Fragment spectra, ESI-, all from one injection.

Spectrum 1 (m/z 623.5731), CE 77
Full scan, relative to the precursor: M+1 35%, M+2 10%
{161.0818, 9%} C7H13O4-
{257.7495, 11%}
{297.2913, 56%} C18H37N2O-
{325.3240, 49%}
{385.2129, 10%}
{563.5524, 100%} C36H71N2O2- (loss of C2H4O2)
Result: Tentatively N-[2-(hexadecanoylamino)ethyl]octadecanamide, CCCCCCCCCCCCCCCCCC(=O)NCCNC(=O)CCCCCCCCCCCCCCC or a related isomer (C36H72N2O2, [M+CH3COO]-). Eluted at 210 s.
Possible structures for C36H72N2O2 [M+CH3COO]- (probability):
  N-[2-(hexadecanoylamino)ethyl]octadecanamide, CCCCCCCCCCCCCCCCCC(=O)NCCNC(=O)CCCCCCCCCCCCCCC: 35%
  something else: 65%

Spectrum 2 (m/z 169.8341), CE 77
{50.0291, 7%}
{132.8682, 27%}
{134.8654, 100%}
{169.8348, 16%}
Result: Reads as inorganic or metal-containing ion. A better scan would help confirm this. Eluted at 210 s.

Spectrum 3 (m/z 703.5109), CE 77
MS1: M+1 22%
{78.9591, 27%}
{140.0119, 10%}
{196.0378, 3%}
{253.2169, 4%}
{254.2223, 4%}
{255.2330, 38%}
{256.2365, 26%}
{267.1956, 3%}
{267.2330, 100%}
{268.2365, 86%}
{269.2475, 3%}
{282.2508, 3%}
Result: Likely the lipid PE 33:1 (C38H74NO8P, [M-H]-). The selected precursor is its M+1 isotope peak. Eluted at 211 s.

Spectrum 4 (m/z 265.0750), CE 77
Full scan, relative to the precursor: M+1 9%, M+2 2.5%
{59.0139, 100%} C2H3O2-
{79.9578, 6%}
{96.9603, 19%} HO4S-
Result: C10H17O6S-; most likely C10H18O6S as [M-H]-. No structure assigned. A better scan would help confirm this. Eluted at 211 s.

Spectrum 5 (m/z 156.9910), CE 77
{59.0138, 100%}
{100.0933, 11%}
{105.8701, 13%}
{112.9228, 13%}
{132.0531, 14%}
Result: Precursor loses H3PO4 to 59.0138. Formula: undetermined. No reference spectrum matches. The spectrum may be mixed. Eluted at 212 s.

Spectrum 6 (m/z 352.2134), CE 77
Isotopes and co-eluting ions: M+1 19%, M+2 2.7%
{59.0140, 76%} C2H3O2-
{74.0263, 46%}
{180.1319, 35%}
{221.1554, 100%} C14H21O2-
Result: Ion formula probably C19H30NO5-. Eluted at 212 s.
Possible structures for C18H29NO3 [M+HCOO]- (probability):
  Fawcettiine (beta-Lofoline), CC(=O)OC1CC2C(O)C(C)CC34C1CCCN3CCCC24: 10%
  something else: 90%

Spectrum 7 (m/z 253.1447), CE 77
{139.8624, 27%}
{209.1540, 100%} C13H21O2- (loss of CO2)
Result: C14H21O4-; most likely C14H22O4 as [M-H]-. No structure assigned. A better scan would help confirm this. The spectrum may be mixed. Eluted at 213 s.
Possible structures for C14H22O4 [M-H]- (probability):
  C=C1C(=O)OC(CCCCCCCC)C1C(=O)O: 30%
  4-methyl-2-octyl-5-oxo-2H-furan-3-carboxylic acid, CCCCCCCCC1OC(=O)C(C)=C1C(=O)O: 3%
  something else: 67%

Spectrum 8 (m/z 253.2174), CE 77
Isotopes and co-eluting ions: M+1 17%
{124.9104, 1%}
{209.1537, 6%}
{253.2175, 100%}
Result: Ion formula C16H29O2-; adduct and structure open. A better scan would help confirm this. Eluted at 213 s.

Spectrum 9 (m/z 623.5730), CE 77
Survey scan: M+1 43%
{118.8425, 10%}
{297.2922, 48%} C18H37N2O-
{325.3225, 43%} C20H41N2O-
{563.5516, 100%} C36H71N2O2- (loss of C2H4O2)
Result: Tentatively N-[2-(hexadecanoylamino)ethyl]octadecanamide, CCCCCCCCCCCCCCCCCC(=O)NCCNC(=O)CCCCCCCCCCCCCCC or a related isomer (C36H72N2O2, [M+CH3COO]-). Eluted at 214 s.
Possible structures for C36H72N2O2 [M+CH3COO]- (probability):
  N-[2-(hexadecanoylamino)ethyl]octadecanamide, CCCCCCCCCCCCCCCCCC(=O)NCCNC(=O)CCCCCCCCCCCCCCC: 35%
  something else: 65%

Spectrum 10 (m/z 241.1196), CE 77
{50.0432, 21%}
{82.0301, 28%} C4H4NO-
{141.1033, 39%} C7H13N2O-
{162.8231, 18%}
{197.1305, 100%} C10H17N2O2- (loss of CO2)
{241.1196, 72%} C11H17N2O4- precursor
Result: [M-H]- of C11H18N2O4; probably PyroglutamylIsoleucine, CCC(C)C(NC(=O)C1CCC(=O)N1)C(=O)O or a near isomer. The spectrum may be mixed. Eluted at 214 s.
Possible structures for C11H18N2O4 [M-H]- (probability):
  PyroglutamylIsoleucine, CCC(C)C(NC(=O)C1CCC(=O)N1)C(=O)O: 42%
  Pyroglutamylleucine, CC(C)CC(NC(=O)C1CCC(=O)N1)C(=O)O: 16%
  CC=C(NC(=O)C(NC=O)C(C)CC)C(=O)O (in silico): 3%
  something else: 39%

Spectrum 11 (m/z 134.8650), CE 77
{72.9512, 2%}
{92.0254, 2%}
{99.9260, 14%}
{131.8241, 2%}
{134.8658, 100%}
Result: Reads as inorganic or metal-containing ion. The spectrum may be mixed. Eluted at 214 s.

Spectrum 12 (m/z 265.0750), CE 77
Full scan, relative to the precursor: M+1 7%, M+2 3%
{59.0139, 100%} C2H3O2-
{85.0296, 8%} C4H5O2-
{96.9605, 20%} HO4S-
Result: C10H17O6S-; most likely C10H18O6S as [M-H]-. No structure assigned. A better scan would help confirm this. Eluted at 215 s.

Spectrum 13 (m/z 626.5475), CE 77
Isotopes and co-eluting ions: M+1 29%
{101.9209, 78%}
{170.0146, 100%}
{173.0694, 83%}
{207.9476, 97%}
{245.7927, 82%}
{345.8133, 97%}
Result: Reads as inorganic or metal-containing ion. Eluted at 215 s.

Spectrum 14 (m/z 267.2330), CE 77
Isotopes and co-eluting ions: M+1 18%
{59.0138, 3%} C2H3O2-
{95.0603, 3%}
{267.2332, 100%} C17H31O2- precursor
Result: Ion formula C17H31O2-; adduct and structure open. A better scan would help confirm this. Eluted at 215 s.

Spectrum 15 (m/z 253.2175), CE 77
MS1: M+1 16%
{201.7740, 1%}
{209.1551, 8%} C13H21O2- (loss of C3H8)
{253.2174, 100%} C16H29O2- precursor
Result: C16H29O2-; most likely C16H30O2 as [M-H]-. No structure assigned. A better scan would help confirm this. Eluted at 216 s.

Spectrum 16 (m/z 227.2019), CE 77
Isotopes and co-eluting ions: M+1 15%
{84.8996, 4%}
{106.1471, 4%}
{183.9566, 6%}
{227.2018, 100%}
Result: Ion formula probably C14H27O2-. May be an in-source fragment. Eluted at 217 s.

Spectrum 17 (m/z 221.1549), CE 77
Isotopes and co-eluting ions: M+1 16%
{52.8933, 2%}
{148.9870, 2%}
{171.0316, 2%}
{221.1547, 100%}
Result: Ion formula probably C14H21O2-. May be an in-source fragment. Eluted at 217 s.

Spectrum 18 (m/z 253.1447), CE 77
{85.1053, 17%}
{163.1539, 21%}
{209.1321, 17%}
{209.1545, 100%} C13H21O2- (loss of CO2)
Result: Tentatively C=C1C(=O)OC(CCCCCCCC)C1C(=O)O (C14H22O4, [M-H]-). The spectrum may be mixed. Eluted at 217 s.
Possible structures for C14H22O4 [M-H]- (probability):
  C=C1C(=O)OC(CCCCCCCC)C1C(=O)O: 51%
  4-methyl-2-octyl-5-oxo-2H-furan-3-carboxylic acid, CCCCCCCCC1OC(=O)C(C)=C1C(=O)O: 6%
  something else: 43%

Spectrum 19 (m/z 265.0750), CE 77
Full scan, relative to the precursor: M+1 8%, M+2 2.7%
{59.0139, 100%} C2H3O2-
{79.9573, 5%}
{96.9604, 14%} HO4S-
Result: Ion formula C10H17O6S-; adduct and structure open. A better scan would help confirm this. Eluted at 218 s.

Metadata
Organism: Escherichia coli
Acquired on: Thermo Orbitrap Exploris 240
Dose: 4x MIC
Material: bacterial cell pellet
Strain: clinical isolate
Time: 2 h
Title: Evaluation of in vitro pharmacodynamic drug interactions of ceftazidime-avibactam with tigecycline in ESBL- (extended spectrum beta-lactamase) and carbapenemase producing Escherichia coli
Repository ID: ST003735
